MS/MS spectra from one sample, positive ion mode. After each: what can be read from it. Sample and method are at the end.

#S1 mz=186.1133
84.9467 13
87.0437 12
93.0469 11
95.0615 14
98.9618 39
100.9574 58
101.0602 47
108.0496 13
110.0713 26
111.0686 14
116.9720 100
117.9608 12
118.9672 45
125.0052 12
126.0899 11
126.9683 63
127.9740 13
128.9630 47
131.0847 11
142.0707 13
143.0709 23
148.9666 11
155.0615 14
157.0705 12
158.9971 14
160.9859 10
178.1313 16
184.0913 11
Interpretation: Ion formula probably C9H16NO3+. This scan alone may not settle the call. Much of the strong signal is not assigned to this ion. Retention 1.8 min.

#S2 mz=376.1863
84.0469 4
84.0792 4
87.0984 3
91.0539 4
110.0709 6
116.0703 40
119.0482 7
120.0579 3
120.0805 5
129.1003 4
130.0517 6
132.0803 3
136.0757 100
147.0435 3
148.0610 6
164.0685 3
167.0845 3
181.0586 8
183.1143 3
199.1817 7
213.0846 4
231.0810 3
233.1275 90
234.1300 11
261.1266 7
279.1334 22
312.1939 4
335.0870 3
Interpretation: Tentatively Pro-Tyr-Pro, O=C(NC(Cc1ccc(O)cc1)C(=O)N1CCCC1C(=O)O)C1CCCN1 or a related isomer (C19H25N3O5, [M+H]+). (p = 0.61). Retention 1.9 min.
Possible structures for C19H25N3O5 [M+H]+ (probability): Pro-Tyr-Pro, O=C(NC(Cc1ccc(O)cc1)C(=O)N1CCCC1C(=O)O)C1CCCN1: 61%; Tyr-Pro-Pro, NC(Cc1ccc(O)cc1)C(=O)N1CCCC1C(=O)N1CCCC1C(=O)O: 8%; not listed: 31%
Annotated peaks: 91.0539 = C7H7+; 110.0709 = C5H8N3+; 116.0703 = C5H10NO2+; 119.0482 = C8H7O+; 120.0805 = C8H10N+; 130.0517 = C5H8NO3+; 136.0757 = C8H10NO+; 148.0610 = C5H10NO4+; 233.1275 = C13H17N2O2+; 279.1334 = C14H19N2O4+ (loss of C5H7NO)

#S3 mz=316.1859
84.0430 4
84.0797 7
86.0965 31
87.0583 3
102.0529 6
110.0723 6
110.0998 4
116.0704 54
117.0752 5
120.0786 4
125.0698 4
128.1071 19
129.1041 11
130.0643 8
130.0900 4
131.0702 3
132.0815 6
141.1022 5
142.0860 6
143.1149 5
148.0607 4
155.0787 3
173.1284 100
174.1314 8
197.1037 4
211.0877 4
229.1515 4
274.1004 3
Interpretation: Ion formula probably C14H26N3O5+. Class: Carboxylic acids and derivatives. (p = 0.51). Retention 1.9 min.
Possible structures for C14H25N3O5 [M+H]+ (probability): Thr-Val-Pro, CC(C)C(NC(=O)C(N)C(C)O)C(=O)N1CCCC1C(=O)O: 18%; Ser-Ile-Pro, CCC(C)C(NC(=O)C(N)CO)C(=O)N1CCCC1C(=O)O: 11%; Ser-Leu-Pro, CC(C)CC(NC(=O)C(N)CO)C(=O)N1CCCC1C(=O)O: 7%; Leu-Ser-Pro, CC(C)CC(N)C(=O)NC(CO)C(=O)N1CCCC1C(=O)O: 5%; Ile-Ser-Pro, CCC(C)C(N)C(=O)NC(CO)C(=O)N1CCCC1C(=O)O: 3%; not listed: 56%
Annotated peaks: 84.0797 = C5H10N+; 86.0965 = C5H12N+; 110.0723 = C5H8N3+; 116.0704 = C5H10NO2+; 128.1071 = C7H14NO+; 129.1041 = C6H13N2O+; 130.0643 = C9H8N+; 132.0815 = C9H10N+; 141.1022 = C7H13N2O+; 142.0860 = C7H12NO2+; 148.0607 = C5H10NO4+; 173.1284 = C8H17N2O2+

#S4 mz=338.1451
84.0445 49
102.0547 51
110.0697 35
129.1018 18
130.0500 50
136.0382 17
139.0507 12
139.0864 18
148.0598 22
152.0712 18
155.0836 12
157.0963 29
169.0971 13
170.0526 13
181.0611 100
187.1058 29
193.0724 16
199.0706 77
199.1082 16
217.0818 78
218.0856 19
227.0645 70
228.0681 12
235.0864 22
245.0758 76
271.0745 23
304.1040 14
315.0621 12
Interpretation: By mass alone: 102.0547 C4H8NO2+. Retention 1.9 min.

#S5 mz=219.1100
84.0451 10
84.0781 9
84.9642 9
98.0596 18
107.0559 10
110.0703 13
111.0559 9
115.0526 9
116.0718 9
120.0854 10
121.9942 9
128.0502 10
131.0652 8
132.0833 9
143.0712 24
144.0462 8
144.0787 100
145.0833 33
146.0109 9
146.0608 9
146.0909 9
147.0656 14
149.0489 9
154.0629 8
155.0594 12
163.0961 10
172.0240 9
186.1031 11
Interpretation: Ion formula probably C12H15N2O2+. This scan alone may not settle the call. Much of the strong signal is not assigned to this ion. Retention 2.0 min.

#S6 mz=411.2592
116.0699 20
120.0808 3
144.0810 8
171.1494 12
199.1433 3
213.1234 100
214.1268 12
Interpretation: Likely CC(C)C(N)C(=O)NC(C(=O)N1CCCC1C(=O)N1CCCC1C(=O)O)C(C)C or a close isomer (C20H34N4O5, [M+H]+). Class: Polypeptides. (p = 0.75). Retention 2.1 min.
Possible structures for C20H34N4O5 [M+H]+ (probability): CC(C)C(N)C(=O)NC(C(=O)N1CCCC1C(=O)N1CCCC1C(=O)O)C(C)C: 75%; not listed: 25%
Annotated peaks: 116.0699 = C5H10NO2+; 144.0810 = C10H10N+; 171.1494 = C9H19N2O+; 213.1234 = C10H17N2O3+

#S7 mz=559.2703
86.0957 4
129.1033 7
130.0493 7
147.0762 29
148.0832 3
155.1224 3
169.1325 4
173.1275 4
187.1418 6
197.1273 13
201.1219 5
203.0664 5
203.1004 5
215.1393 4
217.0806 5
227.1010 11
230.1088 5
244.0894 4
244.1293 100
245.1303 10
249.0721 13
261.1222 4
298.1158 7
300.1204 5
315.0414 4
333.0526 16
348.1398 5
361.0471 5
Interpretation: C23H39N6O10+; most likely C23H38N6O10 as [M+H]+. No structure assigned. (p = 0.88). Retention 2.1 min.
Annotated peaks: 86.0957 = C5H12N+; 129.1033 = C6H13N2O+; 130.0493 = C5H8NO3+; 147.0762 = C5H11N2O3+; 169.1325 = C9H17N2O+; 173.1275 = C8H17N2O2+; 244.1293 = C10H18N3O4+

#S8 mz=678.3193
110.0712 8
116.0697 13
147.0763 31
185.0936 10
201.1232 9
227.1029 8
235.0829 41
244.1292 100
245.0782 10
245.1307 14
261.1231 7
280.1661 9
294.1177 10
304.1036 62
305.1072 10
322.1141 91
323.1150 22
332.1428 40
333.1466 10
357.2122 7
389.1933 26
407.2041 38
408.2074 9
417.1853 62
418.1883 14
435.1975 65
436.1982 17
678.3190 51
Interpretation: Ion formula probably C29H44N9O10+. (p = 0.61). Retention 2.2 min.
Annotated peaks: 110.0712 = C5H8N3+; 147.0763 = C5H11N2O3+; 185.0936 = C8H13N2O3+; 678.3190 = C29H44N9O10+ precursor

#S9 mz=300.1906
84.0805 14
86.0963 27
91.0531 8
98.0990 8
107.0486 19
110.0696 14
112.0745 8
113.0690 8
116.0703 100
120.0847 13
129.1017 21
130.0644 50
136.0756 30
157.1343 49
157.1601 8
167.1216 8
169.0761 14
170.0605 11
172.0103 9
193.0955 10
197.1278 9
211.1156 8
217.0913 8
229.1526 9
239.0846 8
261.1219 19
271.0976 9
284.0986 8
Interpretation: Ion formula probably C14H26N3O4+. This scan alone may not settle the call. (p = 0.66). Retention 2.2 min.
Possible structures for C14H25N3O4 [M+H]+ (probability): Ala-Pro-Ile, CCC(C)C(NC(=O)C1CCCN1C(=O)C(C)N)C(=O)O: 13%; Ala-Pro-Leu, CC(C)CC(NC(=O)C1CCCN1C(=O)C(C)N)C(=O)O: 4%; not listed: 83%
Annotated peaks: 84.0805 = C5H10N+; 86.0963 = C5H12N+; 91.0531 = C7H7+; 107.0486 = C7H7O+; 110.0696 = C5H8N3+; 112.0745 = C6H10NO+; 116.0703 = C5H10NO2+; 129.1017 = C6H13N2O+; 130.0644 = C9H8N+; 136.0756 = C8H10NO+; 157.1343 = C8H17N2O+; 157.1601 = C10H21O+; 169.0761 = C11H9N2+; 197.1278 = C10H17N2O2+; 229.1526 = C11H21N2O3+ (loss of C3H5NO)

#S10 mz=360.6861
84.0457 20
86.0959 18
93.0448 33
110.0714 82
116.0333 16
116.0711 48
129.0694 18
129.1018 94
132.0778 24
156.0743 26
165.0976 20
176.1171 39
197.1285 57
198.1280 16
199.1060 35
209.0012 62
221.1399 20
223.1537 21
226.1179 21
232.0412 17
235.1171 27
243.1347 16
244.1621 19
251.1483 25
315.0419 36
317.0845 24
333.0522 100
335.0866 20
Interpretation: By mass alone: 116.0711 C5H10NO2+, 116.0333 C4H6NO3+, 86.0959 C5H12N+, 84.0457 C4H6NO+. Retention 2.3 min.

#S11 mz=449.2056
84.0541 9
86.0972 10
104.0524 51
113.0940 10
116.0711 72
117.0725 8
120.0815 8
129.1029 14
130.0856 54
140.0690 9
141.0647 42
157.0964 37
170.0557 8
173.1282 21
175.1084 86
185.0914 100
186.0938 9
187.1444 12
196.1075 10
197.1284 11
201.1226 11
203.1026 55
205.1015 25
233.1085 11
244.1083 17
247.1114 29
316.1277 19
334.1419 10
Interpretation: Tentatively CSCCC(NC(=O)C(NC(=O)C(N)C(C)O)C(C)O)C(=O)N1CCCC1C(=O)O or a related isomer (C18H32N4O7S, [M+H]+). (p = 0.56). Retention 2.3 min.
Possible structures for C18H32N4O7S [M+H]+ (probability): CSCCC(NC(=O)C(NC(=O)C(N)C(C)O)C(C)O)C(=O)N1CCCC1C(=O)O: 56%; not listed: 44%
Annotated peaks: 84.0541 = C3H6N3+; 86.0972 = C5H12N+; 104.0524 = C4H10NS+; 116.0711 = C5H10NO2+; 120.0815 = C8H10N+; 129.1029 = C6H13N2O+; 130.0856 = C6H12NO2+; 141.0647 = C6H9N2O2+; 157.0964 = C7H13N2O2+; 170.0557 = C6H8N3O3+; 173.1282 = C8H17N2O2+; 175.1084 = C7H15N2O3+; 185.0914 = C8H13N2O3+; 187.1444 = C9H19N2O2+; 196.1075 = C9H14N3O2+; 197.1284 = C10H17N2O2+; 201.1226 = C9H17N2O3+; 203.1026 = C8H15N2O4+; 244.1083 = C13H14N3O2+; 247.1114 = C10H19N2O3S+; 316.1277 = C16H18N3O4+

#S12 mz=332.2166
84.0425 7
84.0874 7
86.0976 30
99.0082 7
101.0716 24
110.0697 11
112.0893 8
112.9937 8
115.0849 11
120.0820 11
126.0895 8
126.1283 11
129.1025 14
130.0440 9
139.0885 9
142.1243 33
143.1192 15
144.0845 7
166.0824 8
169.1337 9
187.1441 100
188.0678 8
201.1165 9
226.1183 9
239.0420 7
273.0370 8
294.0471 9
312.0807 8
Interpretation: C15H30N3O5+; most likely C15H29N3O5 as [M+H]+. No structure assigned. This scan alone may not settle the call. (p = 0.90). Retention 2.3 min.
Possible structures for C15H29N3O5 [M+H]+ (probability): Leu-Thr-Val, CC(C)CC(N)C(=O)NC(C(=O)NC(C(=O)O)C(C)C)C(C)O: 6%; Ile-Thr-Val, CCC(C)C(N)C(=O)NC(C(=O)NC(C(=O)O)C(C)C)C(C)O: 4%; not listed: 90%
Annotated peaks: 84.0425 = C4H6NO+; 86.0976 = C5H12N+; 99.0082 = C4H3O3+; 101.0716 = C4H9N2O+; 110.0697 = C5H8N3+; 115.0849 = C5H11N2O+; 120.0820 = C8H10N+; 126.1283 = C8H16N+; 129.1025 = C6H13N2O+; 139.0885 = C7H11N2O+; 142.1243 = C8H16NO+; 143.1192 = C7H15N2O+; 166.0824 = C4H12N3O4+; 169.1337 = C9H17N2O+; 187.1441 = C9H19N2O2+; 188.0678 = C6H10N3O4+

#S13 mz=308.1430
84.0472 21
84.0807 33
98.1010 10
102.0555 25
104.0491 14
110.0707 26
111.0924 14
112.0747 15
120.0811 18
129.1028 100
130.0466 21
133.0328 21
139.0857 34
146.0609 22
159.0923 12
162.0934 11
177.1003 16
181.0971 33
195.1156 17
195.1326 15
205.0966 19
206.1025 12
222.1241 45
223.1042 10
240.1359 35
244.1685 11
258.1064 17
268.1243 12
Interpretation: By mass alone: 111.0924 C6H11N2+, 102.0555 C4H8NO2+, 84.0807 C5H10N+. Retention 2.3 min.

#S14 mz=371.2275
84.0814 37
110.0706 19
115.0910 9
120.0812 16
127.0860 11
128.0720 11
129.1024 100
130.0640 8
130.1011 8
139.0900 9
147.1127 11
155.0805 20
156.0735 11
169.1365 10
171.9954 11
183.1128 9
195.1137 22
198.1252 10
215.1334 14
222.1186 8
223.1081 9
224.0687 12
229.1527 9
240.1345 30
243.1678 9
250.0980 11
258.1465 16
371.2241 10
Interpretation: By mass alone: 84.0814 C5H10N+. Retention 2.3 min.

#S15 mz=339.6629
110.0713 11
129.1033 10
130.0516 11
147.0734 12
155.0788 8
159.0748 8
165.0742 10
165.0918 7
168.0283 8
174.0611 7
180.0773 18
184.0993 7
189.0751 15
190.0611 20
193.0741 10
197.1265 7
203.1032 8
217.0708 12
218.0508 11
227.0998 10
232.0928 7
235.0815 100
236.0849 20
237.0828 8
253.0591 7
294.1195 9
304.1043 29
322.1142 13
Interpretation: No confident match or formula. Retention 2.3 min.

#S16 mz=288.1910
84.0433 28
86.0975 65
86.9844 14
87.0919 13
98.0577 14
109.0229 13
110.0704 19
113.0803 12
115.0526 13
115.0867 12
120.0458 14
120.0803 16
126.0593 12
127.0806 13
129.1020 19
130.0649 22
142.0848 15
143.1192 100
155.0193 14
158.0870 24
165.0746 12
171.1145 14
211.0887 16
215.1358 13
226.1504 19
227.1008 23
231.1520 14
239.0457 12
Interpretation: C13H26N3O4+; most likely C13H25N3O4 as [M+H]+. No structure assigned. This scan alone may not settle the call. (p = 0.90). Retention 2.4 min.
Possible structures for C13H25N3O4 [M+H]+ (probability): Ile-Gly-Val, CCC(C)C(N)C(=O)NCC(=O)NC(C(=O)O)C(C)C: 13%; not listed: 87%
Annotated peaks: 84.0433 = C4H6NO+; 86.0975 = C5H12N+; 87.0919 = C4H11N2+; 110.0704 = C5H8N3+; 115.0526 = C9H7+; 115.0867 = C5H11N2O+; 120.0458 = C7H6NO+; 120.0803 = C8H10N+; 129.1020 = C6H13N2O+; 130.0649 = C9H8N+; 142.0848 = C7H12NO2+; 143.1192 = C7H15N2O+; 171.1145 = C8H15N2O2+

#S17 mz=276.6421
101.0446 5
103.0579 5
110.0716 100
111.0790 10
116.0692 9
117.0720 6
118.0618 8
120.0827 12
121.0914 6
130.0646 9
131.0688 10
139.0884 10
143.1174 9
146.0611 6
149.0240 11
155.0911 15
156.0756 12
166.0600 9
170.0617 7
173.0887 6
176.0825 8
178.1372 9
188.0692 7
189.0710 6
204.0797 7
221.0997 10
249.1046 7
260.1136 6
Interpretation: No confident match or formula. Retention 2.4 min.

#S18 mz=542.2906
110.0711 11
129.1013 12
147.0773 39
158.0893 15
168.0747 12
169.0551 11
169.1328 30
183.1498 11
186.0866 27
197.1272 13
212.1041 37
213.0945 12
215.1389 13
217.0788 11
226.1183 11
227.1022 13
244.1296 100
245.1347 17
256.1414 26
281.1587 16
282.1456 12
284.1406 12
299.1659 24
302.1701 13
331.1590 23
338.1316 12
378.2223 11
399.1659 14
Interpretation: C23H40N7O8+; most likely C23H39N7O8 as [M+H]+. No structure assigned. This scan alone may not settle the call. (p = 0.89). Retention 2.4 min.
Possible structures for C23H39N7O8 [M+H]+ (probability): CC(C)CC(NC(=O)CNC(=O)C(N)CCC(N)=O)C(=O)N1CCCC1C(=O)NC(CCC(N)=O)C(=O)O (in silico): 8%; CCC(C)C(NC(=O)CNC(=O)C(N)CCC(N)=O)C(=O)N1CCCC1C(=O)NC(CCC(N)=O)C(=O)O (in silico): 3%; not listed: 89%
Annotated peaks: 110.0711 = C5H8N3+; 129.1013 = C6H13N2O+; 147.0773 = C5H11N2O3+; 169.1328 = C9H17N2O+; 183.1498 = C10H19N2O+; 186.0866 = C7H12N3O3+; 212.1041 = C9H14N3O3+; 215.1389 = C10H19N2O3+; 226.1183 = C10H16N3O3+

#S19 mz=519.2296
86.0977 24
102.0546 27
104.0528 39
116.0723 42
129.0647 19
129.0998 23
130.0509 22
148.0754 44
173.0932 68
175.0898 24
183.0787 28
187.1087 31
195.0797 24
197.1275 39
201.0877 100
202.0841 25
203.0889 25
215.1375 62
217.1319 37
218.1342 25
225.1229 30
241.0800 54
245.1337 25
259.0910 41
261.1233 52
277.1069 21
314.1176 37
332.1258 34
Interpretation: By mass alone: 116.0723 C5H10NO2+, 102.0546 C4H8NO2+, 86.0977 C5H12N+. Retention 2.4 min.

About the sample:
Source given for the study: environmental samples
Instrument: maXis
Preparation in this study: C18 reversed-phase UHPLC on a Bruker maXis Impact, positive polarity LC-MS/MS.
Sample metadata: setting: cave; material: bacterial isolate
Project: Cave Bacteria Metabolic Profiling
